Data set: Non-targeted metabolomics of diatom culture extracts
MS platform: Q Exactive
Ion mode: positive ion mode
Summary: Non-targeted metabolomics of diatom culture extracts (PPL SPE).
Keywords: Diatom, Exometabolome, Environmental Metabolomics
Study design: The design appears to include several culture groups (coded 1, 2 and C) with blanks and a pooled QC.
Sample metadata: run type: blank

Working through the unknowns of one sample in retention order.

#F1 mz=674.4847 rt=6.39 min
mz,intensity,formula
81.0706,16,C6H9+
83.0862,52,C6H11+
95.0860,21,C7H11+
97.1017,40,C7H13+
107.0859,14,C8H11+
109.1016,23,C8H13+
111.0808,27,C7H11O+
125.0963,55,C8H13O+
139.0753,11,C8H11O2+
157.0861,23,C8H13O3+
171.1016,10,C9H15O3+
175.0966,42,C8H15O4+
189.1122,58,C9H17O4+
213.1123,93,C11H17O4+
227.1278,100,C12H19O4+
245.1385,10,C12H21O5+
383.2064,80,
401.2170,54,C20H33O8+
467.3752,15,C28H51O5+
469.3527,39,C27H49O6+
483.3680,82,C28H51O6+
639.4473,50,C36H63O9+ (H2O + NH3 lost)
What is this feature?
Tentative composition C36H68NO10+.

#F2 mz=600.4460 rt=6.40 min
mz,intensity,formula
81.0705,26,C6H9+
83.0862,7,C6H11+
85.0654,7,C5H9O+
85.1018,7,C6H13+
89.0603,7,
95.0861,100,C7H11+
97.1017,7,C7H13+
109.1015,18,C8H13+
113.0601,8,C6H9O2+
123.0807,5,C8H11O+
123.1170,7,C9H15+
141.0910,8,C8H13O2+
159.1017,13,C8H15O3+
217.1222,4,
327.1803,22,C17H27O6+
341.1954,10,C18H29O6+
355.2117,33,C19H31O6+
411.3098,7,C24H43O5+
425.3263,79,C25H45O5+
439.3408,13,C26H47O5+
453.3577,38,C27H49O5+
467.3723,4,
Identity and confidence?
Tentative composition C33H62NO8+.

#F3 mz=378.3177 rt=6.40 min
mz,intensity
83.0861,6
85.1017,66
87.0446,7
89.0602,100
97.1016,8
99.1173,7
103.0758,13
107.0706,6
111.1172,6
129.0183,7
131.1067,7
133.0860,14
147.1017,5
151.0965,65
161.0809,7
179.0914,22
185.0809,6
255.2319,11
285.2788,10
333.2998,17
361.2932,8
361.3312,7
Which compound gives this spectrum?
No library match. Formula: undetermined. Fragments with one fitting formula: 111.1172 C8H15+, 107.0706 C4H11O3+, 99.1173 C7H15+, 97.1016 C7H13+, 89.0602 C4H9O2+, 87.0446 C4H7O2+, 85.1017 C6H13+, 83.0861 C6H11+. Possible markers: 89.0602 (polyethylene glycol unit).

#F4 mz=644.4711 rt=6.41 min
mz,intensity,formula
81.0705,16,C6H9+
83.0861,13,C6H11+
85.1017,9,C6H13+
95.0860,60,C7H11+
97.0653,26,C6H9O+
97.1017,12,C7H13+
109.1016,24,C8H13+
111.0808,7,C7H11O+
123.1170,7,C9H15+
125.0963,10,C8H13O+
139.0754,11,C8H11O2+
159.1017,8,C8H15O3+
189.1124,10,C9H17O4+
213.1124,11,C11H17O4+
227.1277,25,C12H19O4+
381.2273,8,
399.2378,13,C21H35O7+
439.3425,14,C26H47O5+
453.3575,100,C27H49O5+
455.3339,9,
467.3737,13,C28H51O5+
609.4360,14,C35H61O8+ (H2O + NH3 lost)
Annotation?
Tentative composition C35H66NO9+.

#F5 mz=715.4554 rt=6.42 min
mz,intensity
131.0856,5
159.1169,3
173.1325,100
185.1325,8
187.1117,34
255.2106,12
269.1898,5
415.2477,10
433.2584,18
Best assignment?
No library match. Formula candidates: C45H63O7+, score 0.48; C38H68O10P+, score 0.43. Fragments with one fitting formula: 173.1325 C13H17+, 131.0856 C10H11+.

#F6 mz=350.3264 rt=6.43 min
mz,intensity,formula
85.1018,6,C6H13+
89.0603,72,
107.0706,5,C4H11O3+
133.0860,14,
151.0965,100,C6H15O4+
333.3003,3,
Best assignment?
[M+NH4]+ of C19H40O4; a weak lead is 2-[2-(2-tridecoxyethoxy)ethoxy]ethanol, CCCCCCCCCCCCCOCCOCCOCCO or something close to it. Likely class: Organooxygen compounds.
Structure candidates for C19H40O4 [M+NH4]+, most likely first: 50% 2-[2-(2-tridecoxyethoxy)ethoxy]ethanol, CCCCCCCCCCCCCOCCOCCOCCO | 9% 2-[2-(2-tridecan-2-yloxyethoxy)ethoxy]ethanol, CCCCCCCCCCCC(C)OCCOCCOCCO | 41% something else

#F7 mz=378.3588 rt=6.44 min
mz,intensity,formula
83.0861,10,C6H11+
85.1017,82,C6H13+
87.0446,9,C4H7O2+
87.0810,20,C5H11O+
89.0602,100,
97.1016,15,C7H13+
99.1172,10,C7H15+
103.0757,32,C5H11O2+
107.0706,6,C4H11O3+
111.1171,12,C8H15+
113.1327,7,C8H17+
125.1327,5,C9H17+
129.0184,8,
131.1068,7,C7H15O2+
133.0860,15,
147.1015,5,C7H15O3+
151.0965,61,C6H15O4+
179.0913,15,
185.0808,7,
285.2786,25,C18H37O2+ (C3H11NO2 lost)
333.2997,9,C19H41O4+ (C2H7N lost)
361.3305,16,C21H45O4+ (NH3 lost)
What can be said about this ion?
C21H48NO4+; most likely C21H44O4 as [M+NH4]+. No structure assigned. Likely class: Organooxygen compounds.

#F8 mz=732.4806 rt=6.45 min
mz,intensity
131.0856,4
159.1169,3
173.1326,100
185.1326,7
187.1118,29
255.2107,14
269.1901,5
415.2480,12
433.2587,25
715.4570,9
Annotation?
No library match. Formula candidates: C38H71NO10P+, score 0.64; C40H66N3O9+, score 0.17; C45H66NO7+, score 0.16. Under C38H71NO10P+: main product ions: 715.4570 C38H68O10P+, 433.2587 C18H42O9P+, 415.2480 C18H40O8P+, 255.2107 C19H27+, 187.1118 C13H15O+, 185.1326 C14H17+, 173.1326 C13H17+.

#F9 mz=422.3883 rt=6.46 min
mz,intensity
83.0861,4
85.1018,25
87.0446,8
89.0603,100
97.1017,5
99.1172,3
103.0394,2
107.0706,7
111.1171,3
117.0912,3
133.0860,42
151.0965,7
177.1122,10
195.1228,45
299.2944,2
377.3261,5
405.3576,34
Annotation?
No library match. Formula: undetermined. Fragments with one fitting formula: 107.0706 C4H11O3+, 89.0603 C4H9O2+, 87.0446 C4H7O2+, 85.1018 C6H13+. Possible markers: 89.0603 (polyethylene glycol unit).

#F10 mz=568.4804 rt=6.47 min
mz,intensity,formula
83.0862,8,C6H11+
85.1018,61,C6H13+
87.0446,12,C4H7O2+
87.0811,7,C5H11O+
89.0603,100,
97.1017,13,C7H13+
99.1173,10,C7H15+
103.0758,4,C5H11O2+
111.1172,10,C8H15+
113.1329,6,C8H17+
117.0913,12,C6H13O2+
131.1068,16,C7H15O2+
133.0860,9,
169.1953,5,C12H25+
175.1330,7,C9H19O3+
177.1123,9,
213.2213,5,C14H29O+
243.2318,8,C15H31O2+
257.2475,4,
271.2631,17,C17H35O2+
301.2737,17,C18H37O3+
315.2896,3,
Annotation?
C30H66NO8+; most likely C30H62O8 as [M+NH4]+. No structure assigned. Likely class: Organooxygen compounds.
Structure candidates for C30H62O8 [M+NH4]+, most likely first: 20% CCCCCCCCCCCCCOCCOCCOCCOCCOCCOCCOCCOC(C)C | 4% CCCCCCCCCCCCCOCCOCCOCCOCCOCCOCCOCCOCCC (in silico) | 76% something else

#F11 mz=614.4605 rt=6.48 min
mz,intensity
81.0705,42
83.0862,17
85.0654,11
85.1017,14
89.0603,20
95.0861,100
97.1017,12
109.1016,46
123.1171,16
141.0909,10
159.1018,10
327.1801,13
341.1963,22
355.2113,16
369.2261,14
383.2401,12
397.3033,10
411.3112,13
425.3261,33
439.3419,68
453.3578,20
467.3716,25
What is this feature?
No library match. Formula: undetermined. Fragments with one fitting formula: 123.1171 C9H15+, 109.1016 C8H13+, 97.1017 C7H13+, 95.0861 C7H11+, 89.0603 C4H9O2+, 85.1017 C6H13+, 85.0654 C5H9O+, 83.0862 C6H11+, 81.0705 C6H9+. Possible markers: 89.0603 (polyethylene glycol unit).

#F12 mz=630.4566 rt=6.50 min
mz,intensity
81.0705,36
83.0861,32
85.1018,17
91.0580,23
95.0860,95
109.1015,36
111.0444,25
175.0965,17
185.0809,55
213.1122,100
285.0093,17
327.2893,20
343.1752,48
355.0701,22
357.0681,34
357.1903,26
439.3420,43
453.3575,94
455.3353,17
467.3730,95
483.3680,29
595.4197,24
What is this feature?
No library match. Formula: undetermined. Losses from the precursor: H2O + NH3 to 595.4197. Fragments with one fitting formula: 109.1015 C8H13+, 95.0860 C7H11+, 85.1018 C6H13+, 83.0861 C6H11+, 81.0705 C6H9+.

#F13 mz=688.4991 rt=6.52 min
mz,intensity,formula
79.0548,3,
81.0705,7,C6H9+
83.0861,10,C6H11+
85.1017,3,
95.0860,6,C7H11+
97.1016,32,C7H13+
107.0859,10,C8H11+
109.1015,6,C8H13+
125.0963,49,C8H13O+
135.0805,5,C9H11O+
143.1068,3,
153.0910,7,C9H13O2+
171.1016,12,C9H15O3+
189.1122,49,C9H17O4+
227.1277,100,C12H19O4+
245.1383,8,C12H21O5+
313.2739,3,
382.4042,10,C25H52NO+
397.2221,52,
415.2325,34,C21H35O8+
483.3680,49,C28H51O6+
653.4626,27,C37H65O9+ (H2O + NH3 lost)
What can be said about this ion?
Tentative composition C37H70NO10+.

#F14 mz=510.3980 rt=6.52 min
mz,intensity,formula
85.1018,8,C6H13+
87.0446,4,C4H7O2+
89.0603,100,C4H9O2+
97.1018,2,
103.0395,2,
117.0549,3,
133.0861,68,C6H13O3+
177.1122,23,C8H17O4+
195.1228,5,C8H19O5+
205.1071,6,C9H17O5+
239.1488,5,C10H23O6+
283.1751,73,C12H27O7+
311.1699,13,C13H27O8+
510.4023,7,precursor
Identity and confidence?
C26H56NO8+; most likely C26H52O8 as [M+NH4]+. No structure assigned.

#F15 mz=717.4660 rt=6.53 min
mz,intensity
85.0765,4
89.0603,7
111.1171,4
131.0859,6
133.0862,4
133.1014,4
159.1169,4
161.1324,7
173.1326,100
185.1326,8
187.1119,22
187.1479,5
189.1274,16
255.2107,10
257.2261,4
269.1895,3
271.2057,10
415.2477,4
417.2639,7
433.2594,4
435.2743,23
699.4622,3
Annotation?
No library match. Formula: undetermined. Fragments with one fitting formula: 173.1326 C13H17+, 161.1324 C12H17+, 131.0859 C10H11+, 89.0603 C4H9O2+.

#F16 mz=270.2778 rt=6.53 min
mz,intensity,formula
85.1017,1,
103.0394,1,
158.1540,24,C9H20NO+
228.2690,1,
270.2792,100,precursor
Identity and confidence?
Tentative composition C17H36NO+. This scan alone may not settle the call.
Structure candidates for C17H35NO [M+H]+, most likely first: 13% N-octylnonanamide, CCCCCCCCNC(=O)CCCCCCCC | 87% something else

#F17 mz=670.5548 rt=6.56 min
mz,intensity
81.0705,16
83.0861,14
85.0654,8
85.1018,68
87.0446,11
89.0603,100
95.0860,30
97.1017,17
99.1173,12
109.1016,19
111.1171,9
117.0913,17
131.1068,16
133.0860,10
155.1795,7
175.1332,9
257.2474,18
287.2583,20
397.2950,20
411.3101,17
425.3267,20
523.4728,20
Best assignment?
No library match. Formula: undetermined. Fragments with one fitting formula: 155.1795 C11H23+, 111.1171 C8H15+, 109.1016 C8H13+, 99.1173 C7H15+, 97.1017 C7H13+, 95.0860 C7H11+, 89.0603 C4H9O2+, 87.0446 C4H7O2+, 85.1018 C6H13+, 85.0654 C5H9O+, 83.0861 C6H11+, 81.0705 C6H9+. Possible markers: 89.0603 (polyethylene glycol unit).

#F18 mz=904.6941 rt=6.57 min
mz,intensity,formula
81.0706,3,
83.0861,2,
85.1019,6,C6H13+
87.0447,5,C4H7O2+
89.0603,11,C4H9O2+
95.0858,3,
97.1017,6,C7H13+
99.0809,3,
101.0965,12,C6H13O+
115.0757,6,C6H11O2+
115.1121,66,C7H15O+
117.0913,45,C6H13O2+
133.0859,4,
173.1537,100,C10H21O2+
175.1329,10,C9H19O3+
217.1224,3,
231.1956,9,C13H27O3+
233.1747,4,
447.3481,2,
904.6886,2,precursor
Which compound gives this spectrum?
Tentative composition C46H98NO15+.
Structure candidates for C46H94O15 [M+NH4]+, most likely first: 43% CCCCOCC(C)OCC(C)OCC(C)OCC(C)OCC(C)OCC(C)OCC(C)OCC(C)OCC(C)OCC(C)OCC(C)OCC(C)OCC(C)OCC(C)O | 9% CCCCOC(C)COC(C)COC(C)COC(C)COC(C)COC(C)COC(C)COC(C)COC(C)COC(C)COC(C)COC(C)COC(C)COC(C)CO | 48% something else

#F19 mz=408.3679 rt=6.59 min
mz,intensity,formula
85.1018,3,
89.0603,73,
107.0707,7,C4H11O3+
133.0860,41,
151.0965,7,C6H15O4+
177.1122,8,
195.1228,100,C8H19O5+
391.3423,3,
Best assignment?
[M+NH4]+ of C22H46O5; a weak lead is 2-[2-[2-(2-tetradecoxyethoxy)ethoxy]ethoxy]ethanol, CCCCCCCCCCCCCCOCCOCCOCCOCCO or something close to it. Likely class: Organooxygen compounds.
Structure candidates for C22H46O5 [M+NH4]+, most likely first: 64% 2-[2-[2-(2-tetradecoxyethoxy)ethoxy]ethoxy]ethanol, CCCCCCCCCCCCCCOCCOCCOCCOCCO | 36% something else

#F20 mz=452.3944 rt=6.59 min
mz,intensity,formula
81.0704,2,
85.1018,4,C6H13+
89.0603,100,
133.0860,72,
151.0965,7,C6H15O4+
177.1122,12,
195.1227,6,C8H19O5+
239.1489,81,C10H23O6+
435.3684,4,
Best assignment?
[M+NH4]+ of C24H50O6; probably CCCCCCCCCCCCCCOCCOCCOCCOCCOCCO or a near isomer. Likely class: Organooxygen compounds.
Structure candidates for C24H50O6 [M+NH4]+, most likely first: 75% CCCCCCCCCCCCCCOCCOCCOCCOCCOCCO | 25% something else

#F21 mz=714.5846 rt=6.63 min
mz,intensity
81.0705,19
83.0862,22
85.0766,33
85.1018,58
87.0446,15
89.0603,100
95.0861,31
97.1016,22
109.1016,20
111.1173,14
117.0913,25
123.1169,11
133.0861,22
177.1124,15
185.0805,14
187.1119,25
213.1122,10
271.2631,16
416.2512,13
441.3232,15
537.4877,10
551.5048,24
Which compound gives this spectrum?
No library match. Formula: undetermined. Fragments with one fitting formula: 123.1169 C9H15+, 111.1173 C8H15+, 109.1016 C8H13+, 97.1016 C7H13+, 95.0861 C7H11+, 89.0603 C4H9O2+, 87.0446 C4H7O2+, 85.1018 C6H13+, 85.0766 C4H9N2+, 83.0862 C6H11+, 81.0705 C6H9+. Possible markers: 89.0603 (polyethylene glycol unit).

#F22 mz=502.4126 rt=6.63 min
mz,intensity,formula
81.0705,24,C6H9+
83.0861,16,C6H11+
85.1019,16,C6H13+
95.0860,67,C7H11+
97.0651,12,C6H9O+
97.1018,11,C7H13+
103.0393,28,C4H7O3+
109.1016,65,C8H13+
119.0859,8,C9H11+
123.0808,10,C8H11O+
123.1169,18,C9H15+
137.1325,8,C10H17+
155.1068,10,C9H15O2+
155.1433,17,C10H19O+
159.1022,10,C8H15O3+
173.1174,26,C9H17O3+
185.1539,20,C11H21O2+
215.1279,34,C11H19O4+
229.1433,72,C12H21O4+
313.2737,83,C19H37O3+
327.2893,46,C20H39O3+
467.3734,100,C28H51O5+ (H2O + NH3 lost)
What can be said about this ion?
Tentative composition C28H56NO6+.
